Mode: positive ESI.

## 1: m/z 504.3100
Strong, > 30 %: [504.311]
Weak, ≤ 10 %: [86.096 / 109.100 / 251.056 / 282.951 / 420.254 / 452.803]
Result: The ion is C27H47NNaO4S+. Another ion of the same compound would help confirm this. RT 4.6 min.

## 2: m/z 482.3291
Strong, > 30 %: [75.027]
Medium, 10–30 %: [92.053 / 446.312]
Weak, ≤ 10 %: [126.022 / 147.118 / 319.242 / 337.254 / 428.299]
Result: Assigned ions: 428.299 C27H42NOS+, 337.254 C24H33O+, 92.053 C3H10NS+, 75.027 C3H7S+. Tentatively CSCCNC(=O)CCC(C)C1CCC2C3C(O)C(O)C4CC(O)CCC4(C)C3CCC12C or a related isomer (C27H47NO4S, [M+H]+). Class: Steroids and steroid derivatives. Confidence 0.52. RT 4.6 min.
Structure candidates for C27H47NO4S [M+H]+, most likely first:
- CSCCNC(=O)CCC(C)C1CCC2C3C(O)C(O)C4CC(O)CCC4(C)C3CCC12C, p=34%
- CSCCNC(=O)CCC(C)C1CCC2C3C(O)CC4CC(O)CCC4(C)C3CC(O)C12C, p=17%
- not listed, p=49%

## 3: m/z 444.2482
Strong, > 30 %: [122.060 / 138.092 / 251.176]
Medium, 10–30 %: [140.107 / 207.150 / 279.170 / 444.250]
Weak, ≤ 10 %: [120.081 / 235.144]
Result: Candidate ion formulas, none certain: C24H34N3O5+ 0.15. Low-mass fragments fit 140.107 C8H14NO+, 138.092 C8H12NO+, 122.060 C7H8NO+. RT 4.6 min.

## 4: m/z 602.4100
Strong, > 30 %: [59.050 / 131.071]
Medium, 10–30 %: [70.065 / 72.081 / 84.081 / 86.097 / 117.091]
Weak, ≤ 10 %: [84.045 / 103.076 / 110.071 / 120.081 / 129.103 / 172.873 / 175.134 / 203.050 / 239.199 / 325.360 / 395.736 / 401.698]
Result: Low-mass fragments fit 131.071 C6H11O3+, 86.097 C5H12N+, 59.050 C3H7O+. RT 4.6 min.

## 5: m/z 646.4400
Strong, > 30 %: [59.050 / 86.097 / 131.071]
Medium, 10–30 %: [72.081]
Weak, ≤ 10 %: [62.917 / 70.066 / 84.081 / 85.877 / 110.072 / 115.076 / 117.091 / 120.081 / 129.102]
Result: Ion formula probably C30H64NO13+. This scan alone may not settle the call. Confidence 0.69. RT 4.7 min.

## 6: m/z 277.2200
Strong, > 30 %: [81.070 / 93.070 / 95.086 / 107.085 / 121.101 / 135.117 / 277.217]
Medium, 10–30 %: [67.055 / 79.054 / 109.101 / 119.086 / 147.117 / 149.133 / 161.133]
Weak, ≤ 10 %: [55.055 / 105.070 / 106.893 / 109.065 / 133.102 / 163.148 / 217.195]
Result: Low-mass fragments fit 67.055 C5H7+, 55.055 C4H7+. RT 4.7 min.

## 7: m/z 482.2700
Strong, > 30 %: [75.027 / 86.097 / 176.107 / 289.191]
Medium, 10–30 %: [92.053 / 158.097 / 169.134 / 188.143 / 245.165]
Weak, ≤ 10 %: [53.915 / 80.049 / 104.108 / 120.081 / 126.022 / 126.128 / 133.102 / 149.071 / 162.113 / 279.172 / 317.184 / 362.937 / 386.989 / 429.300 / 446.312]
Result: Low-mass fragments fit 169.134 C9H17N2O+, 158.097 C11H12N+, 86.097 C5H12N+. RT 4.7 min.

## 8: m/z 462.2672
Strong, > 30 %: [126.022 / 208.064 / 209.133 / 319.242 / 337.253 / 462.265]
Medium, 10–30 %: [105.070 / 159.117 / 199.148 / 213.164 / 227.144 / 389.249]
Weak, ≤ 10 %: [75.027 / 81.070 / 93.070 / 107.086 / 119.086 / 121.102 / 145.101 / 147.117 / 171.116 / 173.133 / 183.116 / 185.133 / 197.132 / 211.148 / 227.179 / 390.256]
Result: Ion formula probably C26H40NO4S+. Confidence 0.64. RT 4.7 min.

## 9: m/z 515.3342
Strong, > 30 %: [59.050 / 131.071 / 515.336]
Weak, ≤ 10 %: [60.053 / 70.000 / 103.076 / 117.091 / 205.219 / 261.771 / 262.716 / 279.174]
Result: Ion formula probably C29H48NaO6+. This spectrum alone may not be enough to confirm it. Confidence 0.54. RT 4.7 min.

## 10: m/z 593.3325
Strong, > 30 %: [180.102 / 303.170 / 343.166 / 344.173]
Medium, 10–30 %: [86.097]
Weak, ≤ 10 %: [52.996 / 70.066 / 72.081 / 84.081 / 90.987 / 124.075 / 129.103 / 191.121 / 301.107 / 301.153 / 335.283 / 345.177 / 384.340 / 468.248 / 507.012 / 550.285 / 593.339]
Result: [M+H]+ of C33H44N4O6; best candidate, uncertain: Urobilinogen, CCC1=C(C)C(Cc2[nH]c(Cc3[nH]c(CC4NC(=O)C(C)=C4CC)c(C)c3CCC(=O)O)c(CCC(=O)O)c2C)NC1=O. Class: Tetrapyrroles and derivatives. Confidence 0.57. RT 4.7 min.
Structure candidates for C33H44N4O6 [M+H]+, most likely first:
- Urobilinogen, CCC1=C(C)C(Cc2[nH]c(Cc3[nH]c(CC4NC(=O)C(C)=C4CC)c(C)c3CCC(=O)O)c(CCC(=O)O)c2C)NC1=O, p=57%
- CCC=C(C)C(Cc1[nH]c(C=C2N=C(CC3NC(=O)C(C)=C3CC)C(C)=C2CCC(=O)O)c(CCC(=O)O)c1C)NC=O, p=5%
- not listed, p=38%

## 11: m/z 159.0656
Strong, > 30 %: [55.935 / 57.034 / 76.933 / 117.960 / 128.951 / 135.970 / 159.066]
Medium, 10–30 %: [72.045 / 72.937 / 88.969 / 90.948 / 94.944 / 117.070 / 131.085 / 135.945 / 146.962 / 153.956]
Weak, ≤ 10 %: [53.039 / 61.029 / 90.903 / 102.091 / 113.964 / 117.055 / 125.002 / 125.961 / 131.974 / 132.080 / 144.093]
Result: Fragments: 61.029 C2H5O2+, 57.034 C3H5O+. C7H11O4+; most likely C7H10O4 as [M+H]+. No structure assigned. RT 4.8 min.

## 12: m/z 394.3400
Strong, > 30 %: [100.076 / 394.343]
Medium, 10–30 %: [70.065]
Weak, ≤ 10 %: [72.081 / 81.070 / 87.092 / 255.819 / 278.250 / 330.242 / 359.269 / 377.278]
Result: Low-mass fragments fit 100.076 C5H10NO+, 81.070 C6H9+, 70.065 C4H8N+. RT 4.8 min.

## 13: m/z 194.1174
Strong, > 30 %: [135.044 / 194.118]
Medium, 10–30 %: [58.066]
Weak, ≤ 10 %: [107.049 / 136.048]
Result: Peaks explained: 135.044 C8H7O2+, 107.049 C7H7O+, 58.066 C3H8N+. [M]+ of C11H16NO2; best candidate, uncertain: (4-carboxyphenyl)methyl-trimethylazanium, C[N+](C)(C)Cc1ccc(C(=O)O)cc1. Confidence 0.58. RT 4.9 min.
Structure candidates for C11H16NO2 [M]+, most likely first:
- (4-carboxyphenyl)methyl-trimethylazanium, C[N+](C)(C)Cc1ccc(C(=O)O)cc1, p=58%
- (3-carboxyphenyl)methyl-trimethylazanium, C[N+](C)(C)Cc1cccc(C(=O)O)c1, p=6%
- not listed, p=36%

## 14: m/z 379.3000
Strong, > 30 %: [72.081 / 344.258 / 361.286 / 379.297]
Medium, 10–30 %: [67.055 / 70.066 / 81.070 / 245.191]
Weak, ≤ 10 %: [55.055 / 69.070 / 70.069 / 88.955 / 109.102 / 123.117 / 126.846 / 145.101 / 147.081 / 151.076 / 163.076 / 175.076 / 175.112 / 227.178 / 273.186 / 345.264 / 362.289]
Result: Low-mass fragments fit 81.070 C6H9+, 72.081 C4H10N+, 67.055 C5H7+. RT 4.9 min.

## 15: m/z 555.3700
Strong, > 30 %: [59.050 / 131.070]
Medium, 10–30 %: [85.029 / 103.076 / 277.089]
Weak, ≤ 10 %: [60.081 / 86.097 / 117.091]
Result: Low-mass fragments fit 131.070 C6H11O3+, 85.029 C4H5O2+, 59.050 C3H7O+. RT 4.9 min.

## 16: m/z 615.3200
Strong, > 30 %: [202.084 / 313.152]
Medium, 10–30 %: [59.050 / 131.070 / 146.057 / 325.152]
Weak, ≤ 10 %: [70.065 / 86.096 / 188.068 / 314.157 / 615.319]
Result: Low-mass fragments fit 131.070 C6H11O3+, 59.050 C3H7O+. RT 4.9 min.

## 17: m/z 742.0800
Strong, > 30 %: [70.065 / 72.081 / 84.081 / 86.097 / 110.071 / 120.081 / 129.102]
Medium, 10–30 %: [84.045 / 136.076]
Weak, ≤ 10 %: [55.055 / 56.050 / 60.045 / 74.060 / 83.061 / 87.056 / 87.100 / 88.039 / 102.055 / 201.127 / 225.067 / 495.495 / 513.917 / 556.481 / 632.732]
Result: Low-mass fragments fit 86.097 C5H12N+, 72.081 C4H10N+, 70.065 C4H8N+. RT 4.9 min.

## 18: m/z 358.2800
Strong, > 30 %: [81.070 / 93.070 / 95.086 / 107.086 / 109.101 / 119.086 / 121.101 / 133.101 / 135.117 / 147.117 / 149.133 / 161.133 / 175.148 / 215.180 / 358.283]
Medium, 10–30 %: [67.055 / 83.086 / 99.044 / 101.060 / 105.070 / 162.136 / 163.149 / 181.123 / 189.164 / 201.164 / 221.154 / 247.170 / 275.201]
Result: Low-mass fragments fit 135.117 C10H15+, 95.086 C7H11+, 81.070 C6H9+. RT 5.0 min.

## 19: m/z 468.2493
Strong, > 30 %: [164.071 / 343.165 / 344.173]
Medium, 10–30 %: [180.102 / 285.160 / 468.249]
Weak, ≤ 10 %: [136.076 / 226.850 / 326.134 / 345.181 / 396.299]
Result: Candidate ion formulas, none certain: C26H34N3O5+ 0.82. If right, neutral C26H33N3O5, [M+H]+. Under C26H34N3O5+: fragment formulas: 343.165 C19H23N2O4+, 164.071 C9H10NO2+. RT 5.0 min.

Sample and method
Sample origin: Mus musculus
Mass spectrometer: Q Exactive
Sample: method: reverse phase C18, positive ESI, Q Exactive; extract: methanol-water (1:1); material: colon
Project: ABX 3D Mouse Plates 1-16
